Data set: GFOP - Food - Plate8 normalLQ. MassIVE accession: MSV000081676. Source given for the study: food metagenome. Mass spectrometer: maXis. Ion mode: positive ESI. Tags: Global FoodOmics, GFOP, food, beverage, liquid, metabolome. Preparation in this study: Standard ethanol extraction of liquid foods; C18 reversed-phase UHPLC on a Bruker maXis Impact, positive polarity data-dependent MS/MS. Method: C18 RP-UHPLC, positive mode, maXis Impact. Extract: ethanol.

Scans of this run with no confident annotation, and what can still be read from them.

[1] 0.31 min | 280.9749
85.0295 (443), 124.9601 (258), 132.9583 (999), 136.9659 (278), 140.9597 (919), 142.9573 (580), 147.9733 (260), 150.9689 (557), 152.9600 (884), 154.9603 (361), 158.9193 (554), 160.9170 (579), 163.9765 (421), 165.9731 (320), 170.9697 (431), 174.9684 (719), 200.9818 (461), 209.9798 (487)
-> Reads as inorganic or metal-containing ion. Confidence 0.65.

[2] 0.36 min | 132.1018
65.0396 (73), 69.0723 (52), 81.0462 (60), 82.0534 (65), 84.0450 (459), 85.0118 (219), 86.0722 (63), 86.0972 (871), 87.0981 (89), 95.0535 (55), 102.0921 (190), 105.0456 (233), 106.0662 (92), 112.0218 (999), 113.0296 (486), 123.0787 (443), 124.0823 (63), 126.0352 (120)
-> Ion C6H14NO2+, likely [M+H]+ of C6H13NO2; structure open. Much of the strong signal is not assigned to this ion.

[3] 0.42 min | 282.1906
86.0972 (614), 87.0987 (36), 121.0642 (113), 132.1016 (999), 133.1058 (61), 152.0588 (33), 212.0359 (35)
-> By mass alone: 86.0972 C5H12N+. Ranked ion formulas (unconfirmed): C12H28NO6+ (score 0.56, explains 50%). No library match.

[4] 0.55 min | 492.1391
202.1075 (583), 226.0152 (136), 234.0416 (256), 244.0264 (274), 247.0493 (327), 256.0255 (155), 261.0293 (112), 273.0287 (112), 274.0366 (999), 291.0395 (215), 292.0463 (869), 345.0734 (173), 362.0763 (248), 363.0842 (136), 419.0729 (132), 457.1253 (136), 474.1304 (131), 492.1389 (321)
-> Neutral losses: H2O to 474.1304. Ranked ion formulas (unconfirmed): C16H32NO12P2+ (score 0.15, explains 100%). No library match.

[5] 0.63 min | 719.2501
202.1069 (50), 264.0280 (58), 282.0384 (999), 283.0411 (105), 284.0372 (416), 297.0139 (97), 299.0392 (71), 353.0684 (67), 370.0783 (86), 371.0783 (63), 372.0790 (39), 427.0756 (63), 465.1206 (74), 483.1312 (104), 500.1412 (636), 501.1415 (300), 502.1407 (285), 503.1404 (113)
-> Ranked ion formulas (unconfirmed): C30H43N2O18+ (score 0.12, explains 100%). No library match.

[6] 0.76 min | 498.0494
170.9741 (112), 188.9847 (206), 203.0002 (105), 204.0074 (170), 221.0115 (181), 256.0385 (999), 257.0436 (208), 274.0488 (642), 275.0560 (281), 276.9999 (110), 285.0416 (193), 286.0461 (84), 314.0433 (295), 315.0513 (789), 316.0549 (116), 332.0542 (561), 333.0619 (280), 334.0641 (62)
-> Ranked ion formulas (unconfirmed): C23H16NO10S+ (score 0.08, explains 100%). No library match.

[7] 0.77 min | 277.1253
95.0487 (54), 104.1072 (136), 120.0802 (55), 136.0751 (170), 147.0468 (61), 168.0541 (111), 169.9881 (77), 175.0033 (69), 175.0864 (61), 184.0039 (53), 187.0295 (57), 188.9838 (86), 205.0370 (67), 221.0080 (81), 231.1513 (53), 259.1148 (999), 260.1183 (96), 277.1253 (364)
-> Neutral losses: H2O to 259.1148. By mass alone: 120.0802 C8H10N+, 104.1072 C5H14NO+. Formula: undetermined. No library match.

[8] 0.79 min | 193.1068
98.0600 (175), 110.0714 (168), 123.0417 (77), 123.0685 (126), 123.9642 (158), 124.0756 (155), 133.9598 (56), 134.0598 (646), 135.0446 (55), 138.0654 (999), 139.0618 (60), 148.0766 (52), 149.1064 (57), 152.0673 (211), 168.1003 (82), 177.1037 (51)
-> By mass alone: 149.1064 C9H13N2+, 138.0654 C6H8N3O+. Formula: undetermined. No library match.

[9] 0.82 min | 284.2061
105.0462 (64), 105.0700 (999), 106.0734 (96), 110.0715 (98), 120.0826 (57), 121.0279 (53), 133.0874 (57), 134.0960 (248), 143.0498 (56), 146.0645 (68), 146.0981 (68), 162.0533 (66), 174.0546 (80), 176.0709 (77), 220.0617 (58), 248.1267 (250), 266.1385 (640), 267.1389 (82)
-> Formula: undetermined. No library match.

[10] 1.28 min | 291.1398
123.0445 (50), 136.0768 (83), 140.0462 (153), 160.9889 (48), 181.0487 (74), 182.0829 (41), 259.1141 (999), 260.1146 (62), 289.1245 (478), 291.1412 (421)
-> Neutral losses: CH4O to 259.1141. Formula: undetermined. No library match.

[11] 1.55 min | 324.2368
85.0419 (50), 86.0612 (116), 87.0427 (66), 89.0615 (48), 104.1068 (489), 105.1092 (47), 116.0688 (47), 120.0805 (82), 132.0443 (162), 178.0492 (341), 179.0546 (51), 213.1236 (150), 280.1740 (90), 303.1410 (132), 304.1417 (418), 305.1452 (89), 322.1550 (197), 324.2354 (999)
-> By mass alone: 120.0805 C8H10N+, 104.1068 C5H14NO+. Formula: undetermined. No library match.

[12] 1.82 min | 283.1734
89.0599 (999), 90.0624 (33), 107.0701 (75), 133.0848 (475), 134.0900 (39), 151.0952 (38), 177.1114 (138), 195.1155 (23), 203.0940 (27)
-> [M+H]+ of C12H26O7, probably Hexaethylene glycol, OCCOCCOCCOCCOCCOCCO. Class: Organooxygen compounds. Confidence 0.82.
Candidates for C12H26O7 [M+H]+, with the chance of each: Hexaethylene glycol, OCCOCCOCCOCCOCCOCCO 82%; other 18%
Peak assignments: 177.1114 C8H17O4+ from *CCOCCOCCOCCO; 107.0701 C4H11O3+ from *OCCOCCO; 89.0599 C4H9O2+ from *CCOCCO

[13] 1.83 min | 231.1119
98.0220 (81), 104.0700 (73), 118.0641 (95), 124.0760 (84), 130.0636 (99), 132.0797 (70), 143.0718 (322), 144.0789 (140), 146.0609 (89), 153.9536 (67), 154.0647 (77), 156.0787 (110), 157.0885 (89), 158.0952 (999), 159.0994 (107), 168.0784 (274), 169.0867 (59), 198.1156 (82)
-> Tentative composition C13H15N2O2+. This spectrum alone may not be enough to confirm it.

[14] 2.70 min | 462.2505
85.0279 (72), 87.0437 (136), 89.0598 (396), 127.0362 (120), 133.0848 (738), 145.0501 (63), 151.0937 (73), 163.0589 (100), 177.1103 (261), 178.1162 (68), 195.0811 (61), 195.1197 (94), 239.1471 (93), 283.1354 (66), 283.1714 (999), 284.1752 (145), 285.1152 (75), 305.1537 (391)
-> By mass alone: 89.0598 C4H9O2+, 87.0437 C4H7O2+, 85.0279 C4H5O2+. Formula: undetermined. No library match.

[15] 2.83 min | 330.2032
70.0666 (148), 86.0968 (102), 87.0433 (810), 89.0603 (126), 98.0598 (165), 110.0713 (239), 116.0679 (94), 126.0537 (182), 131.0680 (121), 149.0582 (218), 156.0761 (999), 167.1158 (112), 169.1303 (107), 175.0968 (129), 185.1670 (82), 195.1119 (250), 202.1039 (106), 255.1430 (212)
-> By mass alone: 156.0761 C6H10N3O2+, 89.0603 C4H9O2+, 87.0433 C4H7O2+, 86.0968 C5H12N+. Ranked ion formulas (unconfirmed): C15H28N3O5+ (score 0.19, explains 63%). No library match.

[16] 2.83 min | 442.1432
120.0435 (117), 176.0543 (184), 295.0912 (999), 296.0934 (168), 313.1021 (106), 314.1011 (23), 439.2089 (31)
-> Neutral losses: C5H7NO3 to 313.1021. Ranked ion formulas (unconfirmed): C22H24N3O5S+ (score 0.44, explains 91%). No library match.

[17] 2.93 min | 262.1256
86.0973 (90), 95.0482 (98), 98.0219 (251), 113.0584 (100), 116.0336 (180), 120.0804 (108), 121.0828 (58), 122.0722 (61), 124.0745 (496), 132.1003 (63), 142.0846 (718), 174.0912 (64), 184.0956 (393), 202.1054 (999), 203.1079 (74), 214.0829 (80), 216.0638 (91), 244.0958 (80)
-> Neutral losses: C2H4O2 to 202.1054. By mass alone: 120.0804 C8H10N+, 86.0973 C5H12N+. Formula: undetermined. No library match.

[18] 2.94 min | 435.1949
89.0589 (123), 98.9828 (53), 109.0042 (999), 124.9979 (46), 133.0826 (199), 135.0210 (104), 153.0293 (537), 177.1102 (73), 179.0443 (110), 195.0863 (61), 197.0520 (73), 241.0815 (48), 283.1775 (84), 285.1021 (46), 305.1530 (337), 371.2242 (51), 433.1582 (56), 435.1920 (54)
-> By mass alone: 153.0293 C6H5N2O3+, 89.0589 C4H9O2+. Formula: undetermined. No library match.

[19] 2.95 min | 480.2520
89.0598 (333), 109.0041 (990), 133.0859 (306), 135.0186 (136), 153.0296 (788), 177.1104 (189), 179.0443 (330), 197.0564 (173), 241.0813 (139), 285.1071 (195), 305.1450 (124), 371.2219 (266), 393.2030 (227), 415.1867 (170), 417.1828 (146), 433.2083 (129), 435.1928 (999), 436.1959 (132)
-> Neutral losses: C2H7N to 435.1928. By mass alone: 89.0598 C4H9O2+. Formula: undetermined. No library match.

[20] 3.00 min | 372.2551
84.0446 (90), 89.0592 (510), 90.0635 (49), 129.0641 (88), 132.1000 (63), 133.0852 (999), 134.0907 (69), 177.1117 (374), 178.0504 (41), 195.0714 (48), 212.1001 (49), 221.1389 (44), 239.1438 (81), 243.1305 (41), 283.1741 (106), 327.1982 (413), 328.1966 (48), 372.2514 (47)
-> Neutral losses: C2H7N to 327.1982. By mass alone: 89.0592 C4H9O2+, 84.0446 C4H6NO+. Formula: undetermined. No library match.

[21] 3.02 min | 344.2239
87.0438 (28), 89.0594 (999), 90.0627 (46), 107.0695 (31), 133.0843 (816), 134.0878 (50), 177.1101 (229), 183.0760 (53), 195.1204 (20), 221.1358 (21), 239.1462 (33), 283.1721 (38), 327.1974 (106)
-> Neutral losses: NH3 to 327.1974. By mass alone: 89.0594 C4H9O2+. Formula: undetermined. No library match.

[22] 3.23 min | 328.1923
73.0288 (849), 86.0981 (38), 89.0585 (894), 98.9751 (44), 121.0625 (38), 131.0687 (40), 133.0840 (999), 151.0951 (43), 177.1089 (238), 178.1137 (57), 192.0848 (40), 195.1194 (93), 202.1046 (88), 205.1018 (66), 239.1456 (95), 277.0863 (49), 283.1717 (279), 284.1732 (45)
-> Tentative composition C20H26NO3+. This spectrum alone may not be enough to confirm it.

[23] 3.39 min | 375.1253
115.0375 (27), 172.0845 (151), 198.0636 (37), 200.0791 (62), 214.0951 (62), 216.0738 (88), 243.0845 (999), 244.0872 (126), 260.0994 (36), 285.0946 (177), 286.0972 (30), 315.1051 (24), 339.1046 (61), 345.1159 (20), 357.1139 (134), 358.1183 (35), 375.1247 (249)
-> Neutral losses: H2O to 357.1139, C5H8O4 to 243.0845. Formula: undetermined. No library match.

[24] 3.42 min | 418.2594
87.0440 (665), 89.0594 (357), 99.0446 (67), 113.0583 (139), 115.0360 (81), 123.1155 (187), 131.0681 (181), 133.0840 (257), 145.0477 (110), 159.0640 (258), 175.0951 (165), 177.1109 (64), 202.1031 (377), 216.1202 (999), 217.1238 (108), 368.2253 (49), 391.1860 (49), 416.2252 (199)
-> By mass alone: 99.0446 C5H7O2+, 89.0594 C4H9O2+, 87.0440 C4H7O2+. Formula: undetermined. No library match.

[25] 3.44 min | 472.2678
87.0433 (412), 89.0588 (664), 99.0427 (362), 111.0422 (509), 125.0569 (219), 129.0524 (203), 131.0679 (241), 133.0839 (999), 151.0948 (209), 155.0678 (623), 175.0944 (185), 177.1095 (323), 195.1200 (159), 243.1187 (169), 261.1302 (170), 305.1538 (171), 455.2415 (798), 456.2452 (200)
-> Neutral losses: NH3 to 455.2415. By mass alone: 89.0588 C4H9O2+, 87.0433 C4H7O2+. Formula: undetermined. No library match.
